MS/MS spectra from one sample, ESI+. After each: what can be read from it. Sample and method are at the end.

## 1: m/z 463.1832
53.938 1
70.065 2 C4H8N+
72.081 1 C4H10N+
84.081 1 C5H10N+
86.097 2 C5H12N+
105.070 1 C8H9+
110.071 1
126.022 10
129.102 1 C6H13N2O+
145.101 1 C11H13+
199.147 1 C15H19+
208.063 1 C13H8N2O+•
209.133 2 C16H17+
213.163 1 C16H21+
227.144 3 C16H19O+
228.146 1
229.157 1 C14H22NaO+
319.242 2
337.252 4
338.257 1
463.184 100 precursor
Which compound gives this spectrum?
[M+Na]+ of C24H28N2O6; best candidate, uncertain: Diferuloyl putrescine, COc1cc(C=CC(=O)NCCCCNC(=O)C=Cc2ccc(O)c(OC)c2)ccc1O. This scan alone may not settle the call. Eluted at 246 s.
Structure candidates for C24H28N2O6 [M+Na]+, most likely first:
Diferuloyl putrescine, COc1cc(C=CC(=O)NCCCCNC(=O)C=Cc2ccc(O)c(OC)c2)ccc1O: 61%
COc1ccc(C=CC(=O)NCCCCNC(=O)C=Cc2ccc(OC)c(O)c2)cc1O: 4%
other: 35%

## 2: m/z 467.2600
70.065 6 C4H8N+
72.081 3 C4H10N+
76.989 3
86.096 14 C5H12N+
147.044 3 C9H7O2+
151.828 3
163.820 3
291.863 3
337.199 3 C18H26N4NaO+
394.651 3
451.539 3
467.263 100 precursor
Annotation?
Likely formula C24H36N4O4 ([M+Na]+, ion C24H36N4NaO4+). Another ion of the same compound would help confirm this. Eluted at 247 s.

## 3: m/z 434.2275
53.018 3
55.055 3
57.034 7 C3H5O+
67.055 20 C5H7+
69.070 8 C5H9+
70.066 4 C4H8N+
71.086 6 C5H11+
79.054 4
81.070 21 C6H9+
83.086 3
85.101 6 C6H13+
86.097 48 C5H12N+
95.086 22 C7H11+
104.107 6 C5H14NO+
109.101 12 C8H13+
119.086 4 C9H11+
128.951 3
133.028 3
146.982 100 C2H5NaO4P+
147.117 4 C11H15+
155.143 5 C10H19O+
205.783 4
229.180 78 C13H25O3+
277.218 5
375.155 47 C15H29NaO7P+ (loss of C3H9N)
434.228 15 precursor
Which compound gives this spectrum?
Likely the lipid LPC 10:0 (C18H38NO7P, [M+Na]+). Eluted at 255 s.

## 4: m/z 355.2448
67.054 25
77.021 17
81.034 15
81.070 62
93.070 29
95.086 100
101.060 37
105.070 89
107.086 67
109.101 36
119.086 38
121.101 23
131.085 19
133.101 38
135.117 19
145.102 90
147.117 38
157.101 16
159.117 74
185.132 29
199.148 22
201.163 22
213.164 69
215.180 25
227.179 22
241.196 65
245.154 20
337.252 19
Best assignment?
Fragments with one fitting formula: 159.117 C12H15+, 157.101 C12H13+, 147.117 C11H15+, 145.102 C11H13+, 135.117 C10H15+, 133.101 C10H13+, 131.085 C10H11+, 121.101 C9H13+, 119.086 C9H11+, 109.101 C8H13+, 107.086 C8H11+, 105.070 C8H9+, 101.060 C5H9O2+, 95.086 C7H11+, 93.070 C7H9+, 81.070 C6H9+, 81.034 C5H5O+, 67.054 C5H7+. Formula candidates: C18H36NaO5+, score 0.09. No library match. Eluted at 257 s.

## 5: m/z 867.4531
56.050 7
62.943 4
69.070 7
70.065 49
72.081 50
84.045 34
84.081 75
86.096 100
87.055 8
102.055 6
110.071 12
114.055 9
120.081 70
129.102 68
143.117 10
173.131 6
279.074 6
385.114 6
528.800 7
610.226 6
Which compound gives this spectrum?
Fragments with one fitting formula: 129.102 C6H13N2O+, 120.081 C8H10N+, 114.055 C5H8NO2+, 110.071 C5H8N3+, 102.055 C4H8NO2+, 87.055 C3H7N2O+, 86.096 C5H12N+, 84.081 C5H10N+, 84.045 C4H6NO+, 72.081 C4H10N+, 70.065 C4H8N+, 69.070 C5H9+, 56.050 C3H6N+. No formula scored well. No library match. Eluted at 264 s.

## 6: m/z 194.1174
58.066 20 C3H8N+
107.049 4 C7H7O+ (loss of C4H9NO)
133.101 1
135.044 76 C8H7O2+ (loss of C3H9N)
136.047 2
194.118 100 precursor
Annotation?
[M]+ of C11H16NO2; best candidate, uncertain: (4-carboxyphenyl)methyl-trimethylazanium, C[N+](C)(C)Cc1ccc(C(=O)O)cc1. Eluted at 265 s.
Structure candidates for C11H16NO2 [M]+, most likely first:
(4-carboxyphenyl)methyl-trimethylazanium, C[N+](C)(C)Cc1ccc(C(=O)O)cc1: 58%
(3-carboxyphenyl)methyl-trimethylazanium, C[N+](C)(C)Cc1cccc(C(=O)O)c1: 6%
other: 36%

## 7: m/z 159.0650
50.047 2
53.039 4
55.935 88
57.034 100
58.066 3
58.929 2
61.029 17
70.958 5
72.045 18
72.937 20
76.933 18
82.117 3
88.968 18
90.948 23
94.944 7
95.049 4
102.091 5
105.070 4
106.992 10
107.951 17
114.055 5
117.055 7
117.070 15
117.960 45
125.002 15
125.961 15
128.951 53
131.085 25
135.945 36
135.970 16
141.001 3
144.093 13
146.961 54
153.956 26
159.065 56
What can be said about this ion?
Likely formula C7H10O4 ([M+H]+, ion C7H11O4+). Eluted at 266 s.

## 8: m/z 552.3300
60.081 7 C3H10N+
70.065 15 C4H8N+
72.081 8 C4H10N+
84.081 12 C5H10N+
86.096 56 C5H12N+
104.107 78 C5H14NO+
129.102 9
157.076 6
184.074 100 C5H15NO4P+
243.275 7
281.041 7 C9H14O8P+
351.404 7
450.327 7
What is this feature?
Tentatively the lipid LPC 18:2;O2 (C26H50NO9P, [M+H]+). Eluted at 267 s.

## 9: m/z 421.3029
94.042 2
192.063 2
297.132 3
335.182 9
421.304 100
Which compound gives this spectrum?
The ion is C22H42N2NaO4+. Another ion of the same compound would help confirm this. Eluted at 268 s.

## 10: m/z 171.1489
55.055 11 C4H7+
72.045 74 C3H6NO+ (loss of C6H13N)
72.081 1
83.086 17 C6H11+ (loss of C3H8N2O)
89.071 100 C3H9N2O+ (loss of C6H10)
89.940 6
92.049 3
93.057 2
107.951 9
125.961 11
128.950 2
129.069 1
129.953 2
130.966 24
143.085 2
146.961 2
147.963 2
148.977 48
171.149 100 precursor
What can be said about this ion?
[M+H]+ of C9H18N2O; a weak lead is 3-Cyclohexyl-1,1-dimethylurea, CN(C)C(=O)NC1CCCCC1 or something close to it. Eluted at 268 s.
Structure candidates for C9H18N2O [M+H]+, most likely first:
3-Cyclohexyl-1,1-dimethylurea, CN(C)C(=O)NC1CCCCC1: 35%
other: 65%

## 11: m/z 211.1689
55.055 31 C4H7+
67.055 48 C5H7+
69.070 24 C5H9+
71.049 6 C4H7O+
79.054 9 C6H7+
81.034 5 C5H5O+
81.070 51 C6H9+
83.050 6 C5H7O+
83.086 39 C6H11+
84.942 4
91.054 11 C7H7+
93.070 21 C7H9+
95.086 100 C7H11+
96.089 5
97.065 23 C6H9O+
97.101 18 C7H13+
105.070 10 C8H9+
107.085 10 C8H11+
109.101 35 C8H13+
111.081 5 C7H11O+
119.086 16
121.101 5 C9H13+ (loss of C4H10O2)
122.107 5
133.101 23 C10H13+ (loss of C3H10O2)
147.116 7 C11H15+ (loss of C2H8O2)
149.134 6
175.148 38 C13H19+ (loss of 2 H2O)
187.917 7
193.158 8 C13H21O+ (loss of H2O)
205.928 6
211.170 16 precursor
What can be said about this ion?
Likely the lipid FA 13:1;O (C13H24O3, [M+H-H2O]+). Eluted at 280 s.

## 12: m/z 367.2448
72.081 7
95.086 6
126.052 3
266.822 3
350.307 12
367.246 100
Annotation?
Fragments with one fitting formula: 95.086 C7H11+, 72.081 C4H10N+. No formula scored well. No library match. Eluted at 291 s.

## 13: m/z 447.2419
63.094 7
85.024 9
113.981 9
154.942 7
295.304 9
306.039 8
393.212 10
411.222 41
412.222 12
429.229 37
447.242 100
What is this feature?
Mass differences fit 2 H2O to 411.222, 3 H2O to 393.212. No formula scored well. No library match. Eluted at 292 s.

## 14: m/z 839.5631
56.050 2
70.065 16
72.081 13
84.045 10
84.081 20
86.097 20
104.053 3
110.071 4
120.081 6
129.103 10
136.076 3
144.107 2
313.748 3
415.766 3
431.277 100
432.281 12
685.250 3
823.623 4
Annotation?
Fragments with one fitting formula: 129.103 C6H13N2O+, 120.081 C8H10N+, 86.097 C5H12N+, 84.081 C5H10N+, 84.045 C4H6NO+, 72.081 C4H10N+, 70.065 C4H8N+. No formula scored well. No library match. Eluted at 293 s.

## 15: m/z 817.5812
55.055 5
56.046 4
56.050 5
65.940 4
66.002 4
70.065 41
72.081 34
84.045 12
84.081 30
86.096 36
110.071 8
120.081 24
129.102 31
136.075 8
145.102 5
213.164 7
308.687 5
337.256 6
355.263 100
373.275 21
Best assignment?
Fragments with one fitting formula: 136.075 C8H10NO+, 129.102 C6H13N2O+, 120.081 C8H10N+, 110.071 C5H8N3+, 86.096 C5H12N+, 84.081 C5H10N+, 84.045 C4H6NO+, 72.081 C4H10N+, 70.065 C4H8N+. No formula scored well. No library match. Eluted at 293 s.

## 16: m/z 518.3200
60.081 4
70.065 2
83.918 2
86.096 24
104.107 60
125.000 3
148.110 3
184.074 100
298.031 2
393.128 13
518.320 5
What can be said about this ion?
Formula candidates: C24H50NNaO7P+, score 0.72. Top candidate: [M+Na]+ of C24H50NO7P. Under C24H50NNaO7P+: peaks explained: 104.107 C5H14NO+, 86.096 C5H12N+, 60.081 C3H10N+. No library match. Eluted at 294 s.

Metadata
Organism or sample type: Mus musculus
Acquired on: Q Exactive
Preparation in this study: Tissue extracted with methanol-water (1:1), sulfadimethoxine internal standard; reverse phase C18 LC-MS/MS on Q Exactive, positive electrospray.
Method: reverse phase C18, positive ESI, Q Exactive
Material: stomach
Extract: methanol-water (1:1)
Project: ABX 3D Mouse Plates 1-16
Accession: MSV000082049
